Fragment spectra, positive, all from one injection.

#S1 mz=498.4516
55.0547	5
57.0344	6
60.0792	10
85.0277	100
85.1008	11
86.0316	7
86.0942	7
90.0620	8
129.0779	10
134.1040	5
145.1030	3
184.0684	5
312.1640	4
Tentative composition C30H60NO4+. (p = 0.88). Eluted at 6.9 min.
Annotated peaks: 55.0547 C4H7+; 57.0344 C3H5O+; 85.0277 C4H5O2+; 85.1008 C6H13+

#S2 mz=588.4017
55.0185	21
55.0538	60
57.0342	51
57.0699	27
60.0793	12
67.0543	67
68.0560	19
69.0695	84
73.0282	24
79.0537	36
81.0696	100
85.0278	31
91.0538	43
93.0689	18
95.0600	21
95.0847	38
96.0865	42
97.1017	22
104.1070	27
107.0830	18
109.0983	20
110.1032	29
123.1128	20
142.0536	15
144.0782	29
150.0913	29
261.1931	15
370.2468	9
A weak lead: LPE 26:3, C31H58NO7P, [M+H]+. This scan alone may not settle the call. (p = 0.69). Eluted at 6.8 min.
Annotated peaks: 55.0185 C3H3O+; 55.0538 C4H7+; 57.0342 C3H5O+; 57.0699 C4H9+; 67.0543 C5H7+; 69.0695 C5H9+; 73.0282 C3H5O2+; 79.0537 C6H7+; 81.0696 C6H9+; 85.0278 C4H5O2+; 91.0538 C7H7+; 93.0689 C7H9+; 95.0847 C7H11+; 97.1017 C7H13+; 104.1070 C5H14NO+; 150.0913 C9H12NO+

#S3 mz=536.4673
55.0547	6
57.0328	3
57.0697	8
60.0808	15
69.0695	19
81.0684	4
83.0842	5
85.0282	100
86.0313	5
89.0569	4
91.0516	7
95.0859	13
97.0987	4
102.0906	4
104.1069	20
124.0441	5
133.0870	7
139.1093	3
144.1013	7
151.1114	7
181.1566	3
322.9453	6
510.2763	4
A weak lead: CAR 26:2, C33H61NO4, [M+H]+. (p = 0.61). Eluted at 6.9 min.
Annotated peaks: 55.0547 C4H7+; 57.0697 C4H9+; 60.0808 C3H10N+; 69.0695 C5H9+; 85.0282 C4H5O2+; 95.0859 C7H11+; 104.1069 C5H14NO+; 144.1013 C7H14NO2+; 151.1114 C10H15O+

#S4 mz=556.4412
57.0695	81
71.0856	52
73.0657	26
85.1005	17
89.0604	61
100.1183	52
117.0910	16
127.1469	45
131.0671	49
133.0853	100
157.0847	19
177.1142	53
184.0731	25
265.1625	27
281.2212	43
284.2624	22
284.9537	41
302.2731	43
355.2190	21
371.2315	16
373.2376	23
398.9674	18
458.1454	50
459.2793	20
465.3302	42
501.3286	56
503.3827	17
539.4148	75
The ion is C28H62NO9+. Eluted at 6.8 min.

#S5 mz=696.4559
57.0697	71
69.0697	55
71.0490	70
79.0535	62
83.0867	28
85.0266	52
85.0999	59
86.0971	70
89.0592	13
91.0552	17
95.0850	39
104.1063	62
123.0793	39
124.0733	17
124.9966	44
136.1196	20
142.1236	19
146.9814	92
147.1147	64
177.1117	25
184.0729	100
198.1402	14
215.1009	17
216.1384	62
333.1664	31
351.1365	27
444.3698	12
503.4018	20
Tentative composition C36H68NNaO8P+. This scan alone may not settle the call. (p = 0.72). Eluted at 6.8 min.
Annotated peaks: 57.0697 C4H9+; 69.0697 C5H9+; 71.0490 C4H7O+; 79.0535 C6H7+; 85.0266 C2H6NaO2+; 86.0971 C5H12N+; 95.0850 C7H11+; 104.1063 C5H14NO+; 124.0733 C5H11NNaO+; 146.9814 C2H5NaO4P+; 216.1384 C14H18NO+; 444.3698 C25H50NO5+

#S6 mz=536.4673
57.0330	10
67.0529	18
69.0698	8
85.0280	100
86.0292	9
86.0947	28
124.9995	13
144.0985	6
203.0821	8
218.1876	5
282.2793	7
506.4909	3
Likely the lipid CAR 26:2 (C33H62NO4, [M]+). (p = 0.81). Eluted at 6.9 min.
Annotated peaks: 57.0330 C3H5O+; 69.0698 C5H9+; 85.0280 C4H5O2+; 282.2793 C18H36NO+

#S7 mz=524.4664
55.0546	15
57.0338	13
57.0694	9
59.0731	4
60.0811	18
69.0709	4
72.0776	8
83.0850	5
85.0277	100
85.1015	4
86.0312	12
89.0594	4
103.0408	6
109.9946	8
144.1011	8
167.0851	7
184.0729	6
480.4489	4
A weak lead: CAR 25:1, C32H62NO4, [M]+. (p = 0.57). Eluted at 6.9 min.
Annotated peaks: 55.0546 C4H7+; 57.0338 C3H5O+; 57.0694 C4H9+; 60.0811 C3H10N+; 83.0850 C6H11+; 85.0277 C4H5O2+; 144.1011 C7H14NO2+; 167.0851 C13H11+

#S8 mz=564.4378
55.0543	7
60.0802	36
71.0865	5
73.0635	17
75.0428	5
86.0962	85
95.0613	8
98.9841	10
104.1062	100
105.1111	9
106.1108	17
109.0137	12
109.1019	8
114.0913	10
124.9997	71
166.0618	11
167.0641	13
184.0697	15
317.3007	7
Likely formula C30H62NO6P ([M+H]+, ion C30H63NO6P+). (p = 0.88). Eluted at 6.8 min.
Annotated peaks: 55.0543 C4H7+; 60.0802 C3H10N+; 71.0865 C5H11+; 86.0962 C5H12N+; 98.9841 H4O4P+; 104.1062 C5H14NO+; 109.1019 C8H13+; 114.0913 C6H12NO+; 124.9997 C2H6O4P+; 166.0618 C5H13NO3P+

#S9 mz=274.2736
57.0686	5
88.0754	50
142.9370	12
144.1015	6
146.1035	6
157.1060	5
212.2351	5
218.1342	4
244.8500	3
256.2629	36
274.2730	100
[M+H]+ of C16H35NO2; a weak lead is Lauryldiethanolamine, CCCCCCCCCCCCN(CCO)CCO or something close to it. (p = 0.56). Eluted at 6.8 min.
Annotated peaks: 88.0754 C4H10NO+; 256.2629 C16H34NO+ (loss of H2O); 274.2730 C16H36NO2+ precursor
Candidates, with the chance of each: Lauryldiethanolamine, CCCCCCCCCCCCN(CCO)CCO as [M+H]+ (0.56); Palmitic acid, CCCCCCCCCCCCCCCC(=O)O as [M+NH4]+ (0.06); something else (0.38)

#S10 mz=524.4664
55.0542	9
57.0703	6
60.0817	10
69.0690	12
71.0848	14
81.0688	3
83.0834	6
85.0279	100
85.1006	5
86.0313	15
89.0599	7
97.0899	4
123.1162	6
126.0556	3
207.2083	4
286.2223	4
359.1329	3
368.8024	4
Likely formula C32H62NO4 ([M]+, ion C32H62NO4+). (p = 0.74). Eluted at 6.9 min.
Annotated peaks: 55.0542 C4H7+; 57.0703 C4H9+; 60.0817 C3H10N+; 69.0690 C5H9+; 71.0848 C5H11+; 85.0279 C4H5O2+; 85.1006 C6H13+; 123.1162 C9H15+

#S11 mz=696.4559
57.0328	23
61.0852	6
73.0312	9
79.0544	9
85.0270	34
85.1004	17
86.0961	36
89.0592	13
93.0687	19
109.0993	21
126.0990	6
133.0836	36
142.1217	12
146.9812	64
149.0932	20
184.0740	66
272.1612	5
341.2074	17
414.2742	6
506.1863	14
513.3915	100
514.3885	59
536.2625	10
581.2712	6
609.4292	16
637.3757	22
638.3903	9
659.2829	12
Likely formula C36H68NO8P ([M+Na]+, ion C36H68NNaO8P+). (p = 0.74). Eluted at 6.8 min.
Annotated peaks: 57.0328 C3H5O+; 79.0544 C6H7+; 85.1004 C6H13+; 86.0961 C5H12N+; 142.1217 C8H16NO+; 146.9812 C2H5NaO4P+; 149.0932 C8H14NaO+; 609.4292 C35H62O6P+ (loss of CH6NNaO2)

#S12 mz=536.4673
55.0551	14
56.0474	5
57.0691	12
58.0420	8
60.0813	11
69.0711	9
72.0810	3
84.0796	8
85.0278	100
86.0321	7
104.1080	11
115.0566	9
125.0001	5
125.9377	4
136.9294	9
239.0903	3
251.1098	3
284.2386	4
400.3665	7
Tentative composition C33H62NO4+. (p = 0.65). Eluted at 6.8 min.
Annotated peaks: 55.0551 C4H7+; 57.0691 C4H9+; 60.0813 C3H10N+; 85.0278 C4H5O2+; 284.2386 C20H30N+

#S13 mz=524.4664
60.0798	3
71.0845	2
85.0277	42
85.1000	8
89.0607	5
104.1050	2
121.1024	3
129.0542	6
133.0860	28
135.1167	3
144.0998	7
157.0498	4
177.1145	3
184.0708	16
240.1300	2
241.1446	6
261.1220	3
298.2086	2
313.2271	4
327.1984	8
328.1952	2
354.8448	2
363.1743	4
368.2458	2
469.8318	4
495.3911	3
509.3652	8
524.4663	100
Small ions: 135.1167 C10H15+, 133.0860 C6H13O3+, 85.0277 C4H5O2+. Eluted at 6.9 min.

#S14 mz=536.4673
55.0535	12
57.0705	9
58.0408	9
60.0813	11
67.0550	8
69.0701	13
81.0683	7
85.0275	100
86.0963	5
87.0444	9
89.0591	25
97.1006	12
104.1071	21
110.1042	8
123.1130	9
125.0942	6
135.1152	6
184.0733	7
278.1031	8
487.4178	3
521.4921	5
A weak lead: CAR 26:2, C33H61NO4, [M+H]+. (p = 0.61). Eluted at 6.8 min.
Annotated peaks: 55.0535 C4H7+; 57.0705 C4H9+; 60.0813 C3H10N+; 67.0550 C5H7+; 69.0701 C5H9+; 85.0275 C4H5O2+; 86.0963 C5H12N+; 87.0444 C4H7O2+; 97.1006 C7H13+; 104.1071 C5H14NO+

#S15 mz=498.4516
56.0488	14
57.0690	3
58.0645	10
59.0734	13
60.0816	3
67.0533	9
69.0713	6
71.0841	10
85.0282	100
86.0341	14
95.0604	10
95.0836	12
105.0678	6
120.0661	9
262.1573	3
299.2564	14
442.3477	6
Tentative composition C30H60NO4+. (p = 0.74). Eluted at 6.9 min.
Annotated peaks: 56.0488 C3H6N+; 58.0645 C3H8N+; 67.0533 C5H7+; 85.0282 C4H5O2+; 120.0661 C4H10NO3+; 299.2564 C18H35O3+

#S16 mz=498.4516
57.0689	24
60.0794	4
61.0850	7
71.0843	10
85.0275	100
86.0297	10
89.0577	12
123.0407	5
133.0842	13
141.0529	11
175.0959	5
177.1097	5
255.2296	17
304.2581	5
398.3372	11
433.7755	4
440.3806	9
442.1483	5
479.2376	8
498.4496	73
Tentative composition C30H60NO4+. Class: Fatty Acyls. (p = 0.81). Eluted at 6.9 min.
Annotated peaks: 57.0689 C4H9+; 85.0275 C4H5O2+; 175.0959 C8H15O4+; 498.4496 C30H60NO4+ precursor

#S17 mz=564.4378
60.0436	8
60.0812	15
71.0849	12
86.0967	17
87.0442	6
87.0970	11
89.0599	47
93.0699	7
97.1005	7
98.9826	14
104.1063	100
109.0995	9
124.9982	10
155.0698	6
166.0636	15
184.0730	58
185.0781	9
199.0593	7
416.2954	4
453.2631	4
Likely the lipid LPC O-22:1 (C30H62NO6P, [M+H]+). (p = 0.74). Eluted at 6.8 min.
Annotated peaks: 60.0436 C2H6NO+; 60.0812 C3H10N+; 71.0849 C5H11+; 86.0967 C5H12N+; 87.0442 C4H7O2+; 93.0699 C7H9+; 97.1005 C7H13+; 104.1063 C5H14NO+; 155.0698 C8H11O3+; 166.0636 C5H13NO3P+

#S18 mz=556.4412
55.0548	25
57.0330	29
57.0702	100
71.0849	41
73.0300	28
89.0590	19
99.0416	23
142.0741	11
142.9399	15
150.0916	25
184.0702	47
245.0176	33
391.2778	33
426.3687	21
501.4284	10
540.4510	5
Small ions: 150.0916 C9H12NO+, 89.0590 C4H9O2+, 71.0849 C5H11+, 57.0702 C4H9+, 57.0330 C3H5O+, 55.0548 C4H7+. Eluted at 6.8 min.

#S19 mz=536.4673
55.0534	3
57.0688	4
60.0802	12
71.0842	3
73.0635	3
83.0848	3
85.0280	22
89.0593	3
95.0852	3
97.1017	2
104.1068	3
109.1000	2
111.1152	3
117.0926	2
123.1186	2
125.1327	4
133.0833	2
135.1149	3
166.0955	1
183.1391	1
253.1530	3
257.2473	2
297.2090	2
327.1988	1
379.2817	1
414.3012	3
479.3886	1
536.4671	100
Likely formula C33H61NO4 ([M+H]+, ion C33H62NO4+). (p = 0.72). Eluted at 6.7 min.
Annotated peaks: 55.0534 C4H7+; 57.0688 C4H9+; 60.0802 C3H10N+; 83.0848 C6H11+; 85.0280 C4H5O2+; 95.0852 C7H11+; 97.1017 C7H13+; 104.1068 C5H14NO+; 125.1327 C9H17+; 257.2473 C16H33O2+; 536.4671 C33H62NO4+ precursor

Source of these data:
Species: Tunicata
MS platform: 6545 Q-TOF LC/MS
Preparation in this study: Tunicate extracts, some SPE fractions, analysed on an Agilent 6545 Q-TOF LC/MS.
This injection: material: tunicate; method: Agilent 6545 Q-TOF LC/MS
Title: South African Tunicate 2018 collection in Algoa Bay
